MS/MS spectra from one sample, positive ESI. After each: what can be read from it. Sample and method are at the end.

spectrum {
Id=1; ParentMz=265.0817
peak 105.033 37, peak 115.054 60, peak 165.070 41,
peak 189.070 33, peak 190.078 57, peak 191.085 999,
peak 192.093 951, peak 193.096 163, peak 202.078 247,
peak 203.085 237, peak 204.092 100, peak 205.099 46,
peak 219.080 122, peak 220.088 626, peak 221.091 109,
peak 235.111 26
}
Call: C17H13O3+; most likely C17H12O3 as [M+H]+. No structure assigned. Confidence 0.84. Elutes at 572 s.
Assigned peaks: 219.080 C16H11O+ | 203.085 C16H11+ | 191.085 C15H11+ | 165.070 C13H9+ | 115.054 C9H7+
Ranked candidates: 5% Ralfuranone J, O=C1OC(O)C(c2ccccc2)=C1C(O)c1ccccc1 as [M+H-H2O]+ | 4% O=C1OC(=O)C(c2ccccc2)=C1Cc1ccccc1 as [M+H]+ | 3% 4,5-diphenylfuran-3-carboxylic acid, O=C(O)c1coc(-c2ccccc2)c1-c1ccccc1 as [M+H]+ | 88% none of these

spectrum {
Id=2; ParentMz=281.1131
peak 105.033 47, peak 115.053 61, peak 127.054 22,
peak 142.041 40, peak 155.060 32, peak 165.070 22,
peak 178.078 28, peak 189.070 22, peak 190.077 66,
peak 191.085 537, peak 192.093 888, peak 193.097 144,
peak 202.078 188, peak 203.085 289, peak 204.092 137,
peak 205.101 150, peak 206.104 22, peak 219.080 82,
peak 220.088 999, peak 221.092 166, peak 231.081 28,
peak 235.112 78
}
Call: Tentative formulas, best first: C18H17O3+ 0.27; C16H18NaO3+ 0.09. Elutes at 575 s.

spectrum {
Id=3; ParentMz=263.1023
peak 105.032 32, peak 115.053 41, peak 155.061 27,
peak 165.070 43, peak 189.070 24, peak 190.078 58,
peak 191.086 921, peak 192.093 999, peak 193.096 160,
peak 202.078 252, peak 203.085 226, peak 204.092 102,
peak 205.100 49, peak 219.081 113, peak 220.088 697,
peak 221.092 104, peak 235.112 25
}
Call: Tentative formulas, best first: C18H15O2+ 0.21. Elutes at 577 s.

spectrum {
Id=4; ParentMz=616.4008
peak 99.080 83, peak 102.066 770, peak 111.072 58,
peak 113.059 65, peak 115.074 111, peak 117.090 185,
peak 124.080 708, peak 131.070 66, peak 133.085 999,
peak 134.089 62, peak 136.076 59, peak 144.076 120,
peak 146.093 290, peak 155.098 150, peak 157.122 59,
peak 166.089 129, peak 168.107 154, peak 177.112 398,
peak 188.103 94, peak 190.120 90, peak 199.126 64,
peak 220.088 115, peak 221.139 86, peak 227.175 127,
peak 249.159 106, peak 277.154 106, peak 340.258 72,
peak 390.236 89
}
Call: C33H54N5O6+; most likely C33H53N5O6 as [M+H]+. No structure assigned. This scan alone may not settle the call. Confidence 0.84. Elutes at 582 s.
Assigned peaks: 249.159 C14H21N2O2+ | 227.175 C12H23N2O2+ | 188.103 C7H14N3O3+ | 157.122 C9H17O2+ | 144.076 C5H10N3O2+ | 136.076 C8H10NO+ | 131.070 C6H11O3+ | 117.090 C6H13O2+ | 115.074 C6H11O2+ | 113.059 C6H9O2+ | 102.066 C3H8N3O+ | 99.080 C6H11O+

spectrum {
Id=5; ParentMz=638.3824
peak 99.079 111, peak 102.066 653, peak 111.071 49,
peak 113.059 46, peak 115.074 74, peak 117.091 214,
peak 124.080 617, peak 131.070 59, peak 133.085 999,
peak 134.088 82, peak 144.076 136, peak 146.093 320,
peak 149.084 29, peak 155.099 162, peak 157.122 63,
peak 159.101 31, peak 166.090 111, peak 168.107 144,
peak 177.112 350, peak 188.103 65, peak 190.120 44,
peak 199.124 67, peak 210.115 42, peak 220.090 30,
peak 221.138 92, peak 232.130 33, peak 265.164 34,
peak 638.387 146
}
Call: C33H53N5NaO6+; most likely C33H53N5O6 as [M+Na]+. No structure assigned. Another ion of the same compound would help confirm this. Confidence 0.75. Elutes at 582 s.
Assigned peaks: 638.387 C33H53N5NaO6+ (precursor) | 199.124 C13H15N2+ | 157.122 C9H17O2+ | 131.070 C6H11O3+ | 117.091 C6H13O2+ | 115.074 C6H11O2+ | 113.059 C6H9O2+ | 102.066 C3H8N3O+ | 99.079 C6H11O+

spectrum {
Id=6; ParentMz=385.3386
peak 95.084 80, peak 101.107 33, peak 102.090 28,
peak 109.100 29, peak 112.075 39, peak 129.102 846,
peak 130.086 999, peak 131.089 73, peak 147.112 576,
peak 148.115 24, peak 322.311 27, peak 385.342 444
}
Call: [M+H]+ of C22H44N2O3; a weak lead is Lys-C16:0, CCCCCCCCCCCCCCCC(=O)NC(CCCCN)C(=O)O or something close to it. Class: Carboxylic acids and derivatives. Confidence 0.59. Elutes at 587 s.
Assigned peaks: 385.342 C22H45N2O3+ (precursor) | 147.112 C6H15N2O2+ | 130.086 C6H12NO2+ | 95.084 C7H11+
Ranked candidates for C22H44N2O3 [M+H]+: 59% Lys-C16:0, CCCCCCCCCCCCCCCC(=O)NC(CCCCN)C(=O)O | 6% 2-amino-6-(hexadecanoylamino)hexanoic acid, CCCCCCCCCCCCCCCC(=O)NCCCCC(N)C(=O)O | 35% none of these

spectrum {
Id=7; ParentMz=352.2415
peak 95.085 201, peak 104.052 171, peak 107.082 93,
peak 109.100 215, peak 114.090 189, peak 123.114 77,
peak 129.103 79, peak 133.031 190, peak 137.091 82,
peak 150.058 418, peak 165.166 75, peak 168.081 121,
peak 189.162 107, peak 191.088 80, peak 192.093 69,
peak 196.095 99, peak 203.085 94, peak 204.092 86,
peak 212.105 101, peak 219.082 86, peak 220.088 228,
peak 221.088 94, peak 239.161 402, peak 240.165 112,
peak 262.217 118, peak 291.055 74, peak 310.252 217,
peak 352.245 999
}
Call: Ion formula C18H35NNaO4+; adduct and structure open. Another ion of the same compound would help confirm this. Elutes at 587 s.

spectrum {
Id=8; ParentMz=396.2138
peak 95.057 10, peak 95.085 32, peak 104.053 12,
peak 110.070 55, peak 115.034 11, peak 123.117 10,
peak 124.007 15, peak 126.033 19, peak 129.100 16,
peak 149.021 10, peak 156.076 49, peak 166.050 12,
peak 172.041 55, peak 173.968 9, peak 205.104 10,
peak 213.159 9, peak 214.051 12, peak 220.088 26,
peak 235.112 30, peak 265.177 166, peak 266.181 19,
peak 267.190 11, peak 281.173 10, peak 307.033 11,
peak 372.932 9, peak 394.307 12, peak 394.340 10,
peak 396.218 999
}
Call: Fragments with one fitting formula: 123.117 C9H15+. Tentative formulas, best first: C16H34N3O6S+ 0.09. Elutes at 588 s.

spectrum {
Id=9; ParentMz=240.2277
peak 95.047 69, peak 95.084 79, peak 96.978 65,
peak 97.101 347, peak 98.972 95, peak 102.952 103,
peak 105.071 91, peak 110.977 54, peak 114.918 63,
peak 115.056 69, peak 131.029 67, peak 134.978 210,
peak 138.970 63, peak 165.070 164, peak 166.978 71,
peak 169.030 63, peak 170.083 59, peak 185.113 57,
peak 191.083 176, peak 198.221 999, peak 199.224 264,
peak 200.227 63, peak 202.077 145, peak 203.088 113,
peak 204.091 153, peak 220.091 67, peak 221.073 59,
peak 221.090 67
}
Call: Ion formula probably C15H30NO+. This scan alone may not settle the call. Confidence 0.79. Elutes at 591 s.
Assigned peaks: 198.221 C13H28N+ | 105.071 C8H9+ | 97.101 C7H13+ | 95.084 C7H11+ | 95.047 C6H7O+

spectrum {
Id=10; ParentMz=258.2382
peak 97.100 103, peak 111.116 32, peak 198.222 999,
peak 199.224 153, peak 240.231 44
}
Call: Ion formula probably C15H32NO2+. Another ion of the same compound would help confirm this. Confidence 0.76. Elutes at 591 s.
Assigned peaks: 240.231 C15H30NO+ | 198.222 C13H28N+ | 97.100 C7H13+

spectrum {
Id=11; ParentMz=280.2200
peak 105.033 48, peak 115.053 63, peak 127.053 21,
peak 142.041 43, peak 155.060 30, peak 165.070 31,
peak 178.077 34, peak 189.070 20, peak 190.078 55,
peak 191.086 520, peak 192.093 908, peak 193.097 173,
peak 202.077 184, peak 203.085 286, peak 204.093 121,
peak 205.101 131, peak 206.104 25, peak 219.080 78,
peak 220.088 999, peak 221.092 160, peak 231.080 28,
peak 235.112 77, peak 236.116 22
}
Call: Ion formula probably C15H31NNaO2+. Another ion of the same compound would help confirm this. Much of the strong signal is not assigned to this ion. Elutes at 592 s.

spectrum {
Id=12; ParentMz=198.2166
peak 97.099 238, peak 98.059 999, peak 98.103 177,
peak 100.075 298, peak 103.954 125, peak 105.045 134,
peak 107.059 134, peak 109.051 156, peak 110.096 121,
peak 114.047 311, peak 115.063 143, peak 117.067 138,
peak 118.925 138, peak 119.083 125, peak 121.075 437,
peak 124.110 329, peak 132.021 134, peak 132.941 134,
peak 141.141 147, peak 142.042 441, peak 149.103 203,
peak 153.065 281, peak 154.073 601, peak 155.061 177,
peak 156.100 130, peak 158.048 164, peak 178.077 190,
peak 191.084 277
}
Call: Not annotated. Elutes at 592 s.

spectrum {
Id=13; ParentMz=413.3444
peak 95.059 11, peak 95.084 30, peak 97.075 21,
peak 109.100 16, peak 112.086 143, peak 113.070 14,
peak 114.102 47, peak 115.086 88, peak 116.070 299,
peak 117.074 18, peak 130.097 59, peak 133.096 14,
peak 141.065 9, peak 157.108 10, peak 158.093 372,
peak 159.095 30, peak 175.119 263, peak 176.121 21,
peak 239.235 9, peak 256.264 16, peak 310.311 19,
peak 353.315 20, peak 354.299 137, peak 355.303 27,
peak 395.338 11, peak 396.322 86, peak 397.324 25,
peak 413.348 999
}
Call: Likely C16:0 N-Acyl Arginine, CCCCCCCCCCCCCCCC(=O)NC(CCCN=C(N)N)C(=O)O or a close isomer (C22H44N4O3, [M+H]+). Class: Carboxylic acids and derivatives. Confidence 0.71. Elutes at 593 s.
Assigned peaks: 413.348 C22H45N4O3+ (precursor) | 396.322 C22H42N3O3+ | 354.299 C21H40NO3+ | 353.315 C21H41N2O2+ | 310.311 C20H40NO+ | 256.264 C16H34NO+ | 158.093 C6H12N3O2+ | 130.097 C5H12N3O+ | 116.070 C5H10NO2+ | 115.086 C5H11N2O+ | 114.102 C5H12N3+ | 112.086 C5H10N3+ | 109.100 C8H13+ | 97.075 C5H9N2+ | 95.084 C7H11+
Ranked candidates for C22H44N4O3 [M+H]+: 71% C16:0 N-Acyl Arginine, CCCCCCCCCCCCCCCC(=O)NC(CCCN=C(N)N)C(=O)O | 29% none of these

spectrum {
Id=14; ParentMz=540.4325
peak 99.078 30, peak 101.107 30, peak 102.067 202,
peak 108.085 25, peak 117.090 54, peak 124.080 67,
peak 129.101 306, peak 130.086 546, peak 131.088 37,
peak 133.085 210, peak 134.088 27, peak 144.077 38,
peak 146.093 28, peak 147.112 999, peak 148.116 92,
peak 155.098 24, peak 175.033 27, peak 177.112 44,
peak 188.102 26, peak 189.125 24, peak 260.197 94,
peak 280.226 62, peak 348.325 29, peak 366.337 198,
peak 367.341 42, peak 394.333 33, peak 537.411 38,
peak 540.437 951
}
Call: Ion formula probably C30H58N3O5+. Confidence 0.65. Elutes at 596 s.
Assigned peaks: 540.437 C30H58N3O5+ (precursor) | 366.337 C23H44NO2+ | 280.226 C17H30NO2+ | 147.112 C6H15N2O2+ | 130.086 C6H12NO2+ | 117.090 C6H13O2+ | 102.067 C3H8N3O+

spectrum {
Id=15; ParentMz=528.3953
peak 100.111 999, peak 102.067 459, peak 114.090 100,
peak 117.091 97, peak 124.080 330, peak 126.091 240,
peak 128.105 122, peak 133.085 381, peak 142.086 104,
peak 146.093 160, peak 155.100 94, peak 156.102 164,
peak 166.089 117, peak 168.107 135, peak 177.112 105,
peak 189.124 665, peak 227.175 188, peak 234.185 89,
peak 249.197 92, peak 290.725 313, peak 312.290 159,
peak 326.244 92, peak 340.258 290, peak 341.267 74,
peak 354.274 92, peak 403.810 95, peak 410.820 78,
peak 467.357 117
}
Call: Ion formula probably C28H54N3O6+. This scan alone may not settle the call. Confidence 0.68. Elutes at 608 s.
Assigned peaks: 354.274 C19H36N3O3+ | 341.267 C20H37O4+ | 340.258 C18H34N3O3+ | 326.244 C17H32N3O3+ | 312.290 C19H38NO2+ | 249.197 C15H25N2O+ | 234.185 C15H24NO+ | 227.175 C12H23N2O2+ | 189.124 C8H17N2O3+ | 156.102 C8H14NO2+ | 142.086 C7H12NO2+ | 128.105 C7H14NO+ | 126.091 C7H12NO+ | 117.091 C6H13O2+ | 114.090 C6H12NO+ | 102.067 C3H8N3O+ | 100.111 C6H14N+

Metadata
Source: Photorhabdus or Xenorhabdus
MS platform: impact
Preparation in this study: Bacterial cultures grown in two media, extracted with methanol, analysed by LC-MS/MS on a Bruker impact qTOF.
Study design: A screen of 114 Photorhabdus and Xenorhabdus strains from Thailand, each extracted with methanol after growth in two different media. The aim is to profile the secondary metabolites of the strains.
This injection: material: bacterial culture extract; extract: methanol; method: Bruker impact qTOF LC-MS/MS
Data set: PhotoXeno Thai screen
Repository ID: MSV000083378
